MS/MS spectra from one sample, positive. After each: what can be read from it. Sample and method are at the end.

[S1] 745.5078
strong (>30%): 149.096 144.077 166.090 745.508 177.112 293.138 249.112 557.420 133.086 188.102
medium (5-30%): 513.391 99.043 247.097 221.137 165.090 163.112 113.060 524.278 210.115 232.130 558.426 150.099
Fragments with one fitting formula: 163.112 C11H15O+. It comes off at 12.2 min.

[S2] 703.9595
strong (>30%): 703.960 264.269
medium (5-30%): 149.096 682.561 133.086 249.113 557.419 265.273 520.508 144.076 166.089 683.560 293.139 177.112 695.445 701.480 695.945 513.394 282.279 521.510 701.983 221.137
Fragments with one fitting formula: 144.076 C5H10N3O2+, 133.086 C6H13O3+. It comes off at 12.2 min.

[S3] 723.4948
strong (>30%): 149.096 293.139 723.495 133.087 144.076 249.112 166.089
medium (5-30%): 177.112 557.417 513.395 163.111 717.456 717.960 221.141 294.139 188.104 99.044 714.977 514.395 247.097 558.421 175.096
Fragments with one fitting formula: 144.076 C5H10N3O2+, 133.087 C6H13O3+. It comes off at 12.2 min.

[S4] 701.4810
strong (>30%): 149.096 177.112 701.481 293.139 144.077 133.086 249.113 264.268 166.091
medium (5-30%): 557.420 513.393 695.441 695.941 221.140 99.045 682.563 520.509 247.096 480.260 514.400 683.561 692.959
Fragments with one fitting formula: 133.086 C6H13O3+, 99.045 C5H7O2+. It comes off at 12.2 min.

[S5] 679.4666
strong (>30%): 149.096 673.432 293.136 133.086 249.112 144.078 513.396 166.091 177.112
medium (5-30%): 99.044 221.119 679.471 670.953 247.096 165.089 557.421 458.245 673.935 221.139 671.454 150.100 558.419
Fragments with one fitting formula: 99.044 C5H7O2+. It comes off at 12.2 min.

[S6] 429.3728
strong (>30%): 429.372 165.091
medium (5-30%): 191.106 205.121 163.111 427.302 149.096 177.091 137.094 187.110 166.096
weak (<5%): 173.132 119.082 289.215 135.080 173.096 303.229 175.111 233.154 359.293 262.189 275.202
Assigned ions: 191.106 C12H15O2+, 165.091 C10H13O2+, 163.111 C11H15O+, 149.096 C10H13O+. Tentative composition C29H49O2+. Likely class: Prenol lipids. It comes off at 12.3 min.
Chance of each structure for C29H48O2 [M+H]+: Cc1c(C)c2c(c(C)c1O)CCC(C)(C=CCC(C)CCCC(C)CCCC(C)C)O2 (30%); C=C(C)C(CCC(C)CCCC(C)C)CCC1(C)CCc2c(C)c(O)c(C)c(C)c2O1 (3%); not listed (67%)

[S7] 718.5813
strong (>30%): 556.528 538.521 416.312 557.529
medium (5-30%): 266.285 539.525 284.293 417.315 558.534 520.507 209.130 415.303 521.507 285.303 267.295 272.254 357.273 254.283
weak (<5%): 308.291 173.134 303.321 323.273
Precursor loses C6H10O5 to 556.528. Fragment formulas: 556.528 C34H70NO4+, 538.521 C34H68NO3+, 521.507 C38H65+, 520.507 C34H66NO2+, 415.303 C23H43O6+, 266.285 C18H36N+. Tentatively the lipid HexCer 34:0;O3 (C40H79NO9, [M+H]+). It comes off at 12.3 min.

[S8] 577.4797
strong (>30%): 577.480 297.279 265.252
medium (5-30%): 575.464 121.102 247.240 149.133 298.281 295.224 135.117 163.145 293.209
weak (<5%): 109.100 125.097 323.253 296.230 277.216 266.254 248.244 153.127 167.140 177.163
Tentative composition C34H66NaO5+. A better scan would help confirm this. It comes off at 12.3 min.

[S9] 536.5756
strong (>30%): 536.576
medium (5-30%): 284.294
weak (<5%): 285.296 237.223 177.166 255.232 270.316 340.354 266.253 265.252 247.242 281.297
Assigned ions: 284.294 C18H38NO+, 270.316 C18H40N+, 265.252 C18H33O+, 247.242 C18H31+, 237.223 C16H29O+. [M+H]+ of C36H73NO; a weak lead is N-octadecyloctadecanamide, CCCCCCCCCCCCCCCCCCNC(=O)CCCCCCCCCCCCCCCCC or something close to it. It comes off at 12.3 min.
Chance of each structure for C36H73NO [M+H]+: N-octadecyloctadecanamide, CCCCCCCCCCCCCCCCCCNC(=O)CCCCCCCCCCCCCCCCC (63%); 16-methyl-N-(16-methylheptadecyl)heptadecanamide, CC(C)CCCCCCCCCCCCCCCNC(=O)CCCCCCCCCCCCCCC(C)C (4%); not listed (33%)

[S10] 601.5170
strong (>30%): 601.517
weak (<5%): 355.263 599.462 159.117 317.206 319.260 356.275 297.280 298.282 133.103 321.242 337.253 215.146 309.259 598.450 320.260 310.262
Composition C37H70NaO4+; not identified further. This ion alone may not settle the call. It comes off at 12.3 min.

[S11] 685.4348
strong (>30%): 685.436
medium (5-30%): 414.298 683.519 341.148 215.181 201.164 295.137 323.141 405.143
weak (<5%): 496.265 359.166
Tentative composition C42H63NaO4P+. This ion alone may not settle the call. It comes off at 12.4 min.

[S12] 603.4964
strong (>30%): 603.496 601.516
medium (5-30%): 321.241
Composition C36H68NaO5+; not identified further. A better scan would help confirm this. It comes off at 12.5 min.

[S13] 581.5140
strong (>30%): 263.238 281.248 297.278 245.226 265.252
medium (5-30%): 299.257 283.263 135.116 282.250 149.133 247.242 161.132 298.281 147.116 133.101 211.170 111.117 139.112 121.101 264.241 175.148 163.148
[M+H]+ of C36H68O5; a weak lead is 12-(12-hydroxyoctadecanoyloxy)octadec-9-enoic acid, CCCCCCC(O)CCCCCCCCCCC(=O)OC(CC=CCCCCCCCC(=O)O)CCCCCC or something close to it. Likely class: Fatty Acyls. It comes off at 12.5 min.
Chance of each structure for C36H68O5 [M+H]+: 12-(12-hydroxyoctadecanoyloxy)octadec-9-enoic acid, CCCCCCC(O)CCCCCCCCCCC(=O)OC(CC=CCCCCCCCC(=O)O)CCCCCC (35%); 10-[(E)-17-carboxyheptadec-6-en-9-yl]oxyoctadecanoic acid, CCCCCC=CCC(CCCCCCCCC(=O)O)OC(CCCCCCCC)CCCCCCCCC(=O)O (10%); [(Z,12R)-12-hydroxyoctadec-9-enoyl] 12-hydroxyoctadecanoate, CCCCCCC(O)CC=CCCCCCCCC(=O)OC(=O)CCCCCCCCCCC(O)CCCCCC (7%); not listed (48%)

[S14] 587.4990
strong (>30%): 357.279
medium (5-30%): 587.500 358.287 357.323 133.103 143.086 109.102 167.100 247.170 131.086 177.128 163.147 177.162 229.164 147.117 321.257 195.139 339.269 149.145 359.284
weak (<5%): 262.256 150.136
Fragments with one fitting formula: 143.086 C11H11+, 131.086 C10H11+, 109.102 C8H13+. It comes off at 12.5 min.

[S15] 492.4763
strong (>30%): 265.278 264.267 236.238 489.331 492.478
Tentative composition C32H62NO2+. A better scan would help confirm this. It comes off at 12.7 min.

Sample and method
Organism or sample type: Homo sapiens
MS platform: maXis
Study design: Fecal samples from people with cystic fibrosis were profiled by LC-MS for GNPS analysis.
Sample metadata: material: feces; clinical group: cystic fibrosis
Study: CF Fecal study
